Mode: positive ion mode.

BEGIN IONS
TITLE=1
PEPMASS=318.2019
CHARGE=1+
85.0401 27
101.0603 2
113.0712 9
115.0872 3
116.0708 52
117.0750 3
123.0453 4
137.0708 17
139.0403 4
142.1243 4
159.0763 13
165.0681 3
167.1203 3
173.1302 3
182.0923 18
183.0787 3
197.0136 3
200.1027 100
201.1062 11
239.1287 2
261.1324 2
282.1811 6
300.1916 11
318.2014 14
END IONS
Tentative composition C14H28N3O5+. (p = 0.61). It comes off at 99 s.
Peak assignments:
- 85.0401: C3H5N2O+
- 113.0712: C5H9N2O+
- 116.0708: C5H10NO2+
- 137.0708: C7H9N2O+
- 159.0763: C6H11N2O3+
- 200.1027: C8H14N3O3+
- 282.1811: C14H24N3O3+ loss of 2 H2O
- 300.1916: C14H26N3O4+ loss of H2O
- 318.2014: C14H28N3O5+ precursor

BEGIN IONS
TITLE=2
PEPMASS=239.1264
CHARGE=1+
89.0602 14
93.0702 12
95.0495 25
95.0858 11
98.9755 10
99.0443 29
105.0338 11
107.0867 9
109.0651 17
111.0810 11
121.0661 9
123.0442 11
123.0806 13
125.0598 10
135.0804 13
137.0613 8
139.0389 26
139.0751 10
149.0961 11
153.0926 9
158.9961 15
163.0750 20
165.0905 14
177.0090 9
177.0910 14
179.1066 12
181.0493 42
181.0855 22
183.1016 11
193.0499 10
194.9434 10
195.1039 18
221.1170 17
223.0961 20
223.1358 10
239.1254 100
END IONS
Neutral losses: H2O to 221.1170. Fragments with one fitting formula: 149.0961 C10H13O+, 139.0389 C7H7O3+, 125.0598 C7H9O2+, 123.0442 C7H7O2+, 111.0810 C7H11O+, 109.0651 C7H9O+, 99.0443 C5H7O2+, 95.0858 C7H11+, 95.0495 C6H7O+, 93.0702 C7H9+, 89.0602 C4H9O2+. Commonly read as 89.0602 (polyethylene glycol unit), though other structures fit. No confident formula. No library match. It comes off at 99 s.

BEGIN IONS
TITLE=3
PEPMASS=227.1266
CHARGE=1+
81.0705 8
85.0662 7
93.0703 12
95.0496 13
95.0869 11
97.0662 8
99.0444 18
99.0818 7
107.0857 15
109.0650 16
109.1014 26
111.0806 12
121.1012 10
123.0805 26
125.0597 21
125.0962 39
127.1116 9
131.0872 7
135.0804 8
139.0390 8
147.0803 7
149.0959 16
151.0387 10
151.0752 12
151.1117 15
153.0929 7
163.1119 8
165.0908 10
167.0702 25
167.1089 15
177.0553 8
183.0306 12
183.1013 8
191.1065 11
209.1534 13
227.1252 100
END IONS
Neutral losses: 2 H2O to 191.1065. Fragments with one fitting formula: 163.1119 C11H15O+, 151.1117 C10H15O+, 149.0959 C10H13O+, 139.0390 C7H7O3+, 127.1116 C8H15O+, 125.0597 C7H9O2+, 111.0806 C7H11O+, 109.1014 C8H13+, 109.0650 C7H9O+, 107.0857 C8H11+, 99.0444 C5H7O2+, 95.0496 C6H7O+, 93.0703 C7H9+, 81.0705 C6H9+. Formula candidates: C12H19O4+ (score 0.20, explains 78%). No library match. It comes off at 100 s.

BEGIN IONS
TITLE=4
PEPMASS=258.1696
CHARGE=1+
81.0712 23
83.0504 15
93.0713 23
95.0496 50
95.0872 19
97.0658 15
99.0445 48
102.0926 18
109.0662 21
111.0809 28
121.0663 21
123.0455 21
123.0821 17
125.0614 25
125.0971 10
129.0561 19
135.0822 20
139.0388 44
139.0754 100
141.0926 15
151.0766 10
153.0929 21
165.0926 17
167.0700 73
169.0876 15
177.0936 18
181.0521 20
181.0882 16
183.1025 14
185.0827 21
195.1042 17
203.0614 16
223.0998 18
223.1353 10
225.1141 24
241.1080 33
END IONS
Tentative composition C13H24NO4+. This scan alone may not settle the call. It comes off at 101 s.

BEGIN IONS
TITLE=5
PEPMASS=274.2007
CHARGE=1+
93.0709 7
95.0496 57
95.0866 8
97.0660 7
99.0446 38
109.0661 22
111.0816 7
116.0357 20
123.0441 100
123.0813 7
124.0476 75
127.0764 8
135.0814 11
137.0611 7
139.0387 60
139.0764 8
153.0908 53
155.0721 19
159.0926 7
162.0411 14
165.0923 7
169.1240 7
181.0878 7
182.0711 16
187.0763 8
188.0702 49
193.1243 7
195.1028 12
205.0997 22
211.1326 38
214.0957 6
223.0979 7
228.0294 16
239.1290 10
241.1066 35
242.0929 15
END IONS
Tentative composition C14H28NO4+. This scan alone may not settle the call. It comes off at 104 s.

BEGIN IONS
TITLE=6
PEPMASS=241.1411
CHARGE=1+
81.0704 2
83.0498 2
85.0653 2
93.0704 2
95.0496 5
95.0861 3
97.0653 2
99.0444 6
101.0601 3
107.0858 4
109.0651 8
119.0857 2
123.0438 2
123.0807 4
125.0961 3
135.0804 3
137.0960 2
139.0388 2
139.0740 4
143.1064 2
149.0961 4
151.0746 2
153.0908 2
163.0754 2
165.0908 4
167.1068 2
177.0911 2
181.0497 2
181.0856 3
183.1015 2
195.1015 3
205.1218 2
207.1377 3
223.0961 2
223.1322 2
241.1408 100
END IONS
Tentative composition C11H22NaO4+. This scan alone may not settle the call. (p = 0.80). It comes off at 105 s.
Peak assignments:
- 81.0704: C6H9+
- 83.0498: C5H7O+
- 85.0653: C5H9O+
- 93.0704: C7H9+
- 95.0496: C6H7O+
- 95.0861: C7H11+
- 97.0653: C6H9O+
- 99.0444: C5H7O2+
- 101.0601: C5H9O2+
- 107.0858: C8H11+
- 109.0651: C7H9O+
- 119.0857: C9H11+
- 137.0960: C9H13O+
- 143.1064: C8H15O2+ loss of C3H7NaO2
- 149.0961: C10H13O+ loss of CH9NaO3
- 153.0908: C9H13O2+ loss of C2H9NaO2
- 167.1068: C10H15O2+ loss of CH7NaO2
- 241.1408: C11H22NaO4+ precursor

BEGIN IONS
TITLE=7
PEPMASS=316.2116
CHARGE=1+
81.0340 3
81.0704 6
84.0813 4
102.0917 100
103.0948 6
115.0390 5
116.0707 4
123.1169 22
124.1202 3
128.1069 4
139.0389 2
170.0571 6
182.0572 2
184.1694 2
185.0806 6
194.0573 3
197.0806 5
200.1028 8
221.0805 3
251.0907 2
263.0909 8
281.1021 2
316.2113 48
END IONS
C16H30NO5+; most likely C16H29NO5 as [M+H]+. No structure assigned. (p = 0.84). It comes off at 106 s.
Peak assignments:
- 81.0704: C6H9+
- 84.0813: C5H10N+
- 102.0917: C5H12NO+
- 115.0390: C5H7O3+
- 116.0707: C5H10NO2+
- 123.1169: C9H15+
- 128.1069: C7H14NO+
- 185.0806: C9H13O4+
- 316.2113: C16H30NO5+ precursor
Candidates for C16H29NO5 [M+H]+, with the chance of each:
- COC(=O)CCC(=O)OCCN1C(C)(C)CC(O)CC1(C)C, p=0.13
- other, p=0.87

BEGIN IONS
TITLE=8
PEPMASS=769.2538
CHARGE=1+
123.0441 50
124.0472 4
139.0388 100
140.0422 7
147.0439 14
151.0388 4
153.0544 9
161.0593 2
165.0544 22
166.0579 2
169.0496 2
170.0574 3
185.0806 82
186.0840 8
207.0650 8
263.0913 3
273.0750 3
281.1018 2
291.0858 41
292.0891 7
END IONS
Tentative composition C35H45O19+. (p = 0.67). It comes off at 106 s.
Peak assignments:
- 123.0441: C7H7O2+
- 139.0388: C7H7O3+
- 147.0439: C9H7O2+
- 153.0544: C8H9O3+
- 165.0544: C9H9O3+
- 185.0806: C9H13O4+
- 207.0650: C11H11O4+
- 291.0858: C15H15O6+

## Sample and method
Source: Homo sapiens
Mass spectrometer: Q Exactive
Preparation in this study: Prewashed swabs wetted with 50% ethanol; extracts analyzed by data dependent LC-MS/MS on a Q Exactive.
Material: skin and surface swab
Extract: 50% ethanol swab
Data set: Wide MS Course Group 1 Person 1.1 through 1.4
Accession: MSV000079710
